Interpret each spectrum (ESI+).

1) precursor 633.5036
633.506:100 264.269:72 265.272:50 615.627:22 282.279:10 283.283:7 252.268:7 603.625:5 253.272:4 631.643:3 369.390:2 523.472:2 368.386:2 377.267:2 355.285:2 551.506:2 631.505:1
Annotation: Composition C37H70NaO6+; not identified further. This ion alone may not settle the call. RT 8.3 min.

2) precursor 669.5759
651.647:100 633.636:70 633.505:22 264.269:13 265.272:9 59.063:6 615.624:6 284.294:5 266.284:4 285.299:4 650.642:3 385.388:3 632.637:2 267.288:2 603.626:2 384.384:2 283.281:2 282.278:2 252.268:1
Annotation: Reads as inorganic or metal-containing ion. RT 8.3 min.

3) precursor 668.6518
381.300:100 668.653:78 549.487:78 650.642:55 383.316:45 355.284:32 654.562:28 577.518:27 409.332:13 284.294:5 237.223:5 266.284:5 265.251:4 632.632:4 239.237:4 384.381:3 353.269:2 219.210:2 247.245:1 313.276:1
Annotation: Tentative composition C42H86NO4+. Much of the strong signal is not assigned to this ion. RT 8.4 min.

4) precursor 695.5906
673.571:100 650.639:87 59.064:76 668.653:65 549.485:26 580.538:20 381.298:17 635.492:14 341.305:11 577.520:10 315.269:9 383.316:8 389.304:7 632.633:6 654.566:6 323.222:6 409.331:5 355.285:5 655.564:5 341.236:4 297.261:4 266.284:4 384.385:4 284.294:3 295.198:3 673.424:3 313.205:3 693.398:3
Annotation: Composition C41H79N2O6+; not identified further. This ion alone may not settle the call. RT 8.4 min.

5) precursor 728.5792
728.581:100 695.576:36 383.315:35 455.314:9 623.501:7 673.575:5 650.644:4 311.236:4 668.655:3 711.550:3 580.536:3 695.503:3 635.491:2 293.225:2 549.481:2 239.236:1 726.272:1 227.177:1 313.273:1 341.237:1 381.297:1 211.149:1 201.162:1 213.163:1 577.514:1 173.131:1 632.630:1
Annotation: Tentative composition C45H78NO6+. This scan alone may not settle the call. RT 8.4 min.
Annotated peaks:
728.581 C45H78NO6+ (precursor)
673.575 C43H77O5+ (C2HNO lost)
623.501 C41H67O4+
455.314 C29H43O4+
383.315 C23H43O4+
311.236 C22H31O+

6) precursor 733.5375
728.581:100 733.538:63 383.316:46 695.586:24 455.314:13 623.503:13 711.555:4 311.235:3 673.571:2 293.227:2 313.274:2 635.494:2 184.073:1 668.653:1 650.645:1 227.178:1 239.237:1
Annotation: Tentative composition C45H74NaO6+. This ion alone may not settle the call. RT 8.4 min.

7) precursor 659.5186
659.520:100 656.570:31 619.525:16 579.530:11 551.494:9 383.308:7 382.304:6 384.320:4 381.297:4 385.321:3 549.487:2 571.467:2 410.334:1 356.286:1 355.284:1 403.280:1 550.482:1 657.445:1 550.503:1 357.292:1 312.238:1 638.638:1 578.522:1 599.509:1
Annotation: Composition C39H72NaO6+; not identified further. This ion alone may not settle the call. RT 8.4 min.

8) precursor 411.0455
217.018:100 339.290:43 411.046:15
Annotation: Tentative composition C31H7O2+. May be an in-source fragment. Much of the strong signal is not assigned to this ion. RT 8.4 min.

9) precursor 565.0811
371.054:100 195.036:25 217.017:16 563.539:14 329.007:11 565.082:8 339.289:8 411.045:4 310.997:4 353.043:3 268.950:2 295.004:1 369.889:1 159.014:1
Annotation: Candidate ion formulas, none certain: C16H27N2O16P2+ (80% of fragment height). RT 8.4 min.

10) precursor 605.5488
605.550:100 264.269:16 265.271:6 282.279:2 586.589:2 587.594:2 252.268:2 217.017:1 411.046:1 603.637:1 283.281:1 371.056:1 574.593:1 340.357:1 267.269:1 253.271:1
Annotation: Composition C39H73O4+; not identified further. This ion alone may not settle the call. RT 8.4 min.

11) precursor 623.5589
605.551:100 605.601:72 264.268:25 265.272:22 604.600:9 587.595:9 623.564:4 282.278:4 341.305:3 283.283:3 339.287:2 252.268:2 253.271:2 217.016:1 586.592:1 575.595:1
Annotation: C39H75O5+; most likely C39H74O5 as [M+H]+. No structure assigned. Much of the strong signal is not assigned to this ion. RT 8.4 min.

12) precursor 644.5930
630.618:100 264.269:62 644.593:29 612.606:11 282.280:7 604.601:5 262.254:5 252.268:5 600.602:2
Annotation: Tentative composition C40H79NNaO3+. This scan alone may not settle the call. RT 8.5 min.

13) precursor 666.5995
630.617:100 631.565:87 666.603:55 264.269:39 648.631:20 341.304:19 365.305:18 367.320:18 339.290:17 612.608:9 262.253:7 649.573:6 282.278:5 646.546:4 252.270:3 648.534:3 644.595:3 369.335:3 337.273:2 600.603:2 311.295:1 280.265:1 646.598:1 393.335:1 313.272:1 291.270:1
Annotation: Composition C41H80NO5+; not identified further. Class: Glycerolipids. RT 8.5 min.
Annotated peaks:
666.603 C41H80NO5+ (precursor)
631.565 C41H75O4+ (H2O + NH3 lost)
367.320 C23H43O3+
365.305 C23H41O3+
341.304 C21H41O3+
339.290 C21H39O3+
282.278 C18H36NO+
264.269 C18H34N+
262.253 C18H32N+

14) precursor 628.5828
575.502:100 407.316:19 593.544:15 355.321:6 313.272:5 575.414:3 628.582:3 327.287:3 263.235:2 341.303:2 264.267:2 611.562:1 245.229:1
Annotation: Composition C38H78NO5+; not identified further. Much of the strong signal is not assigned to this ion. RT 8.5 min.

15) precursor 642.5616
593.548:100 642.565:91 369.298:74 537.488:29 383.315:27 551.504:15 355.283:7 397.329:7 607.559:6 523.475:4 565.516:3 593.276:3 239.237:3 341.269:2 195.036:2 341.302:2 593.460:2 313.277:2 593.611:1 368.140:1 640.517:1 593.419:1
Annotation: Composition C38H76NO6+; not identified further. This scan alone may not settle the call. RT 8.6 min.

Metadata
Sample origin: Rattus norvegicus
Preparation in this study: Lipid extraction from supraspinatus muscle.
Sample: material: supraspinatus muscle; setting: left shoulder; health: rotator cuff tear; time: 60 days after surgery
Study: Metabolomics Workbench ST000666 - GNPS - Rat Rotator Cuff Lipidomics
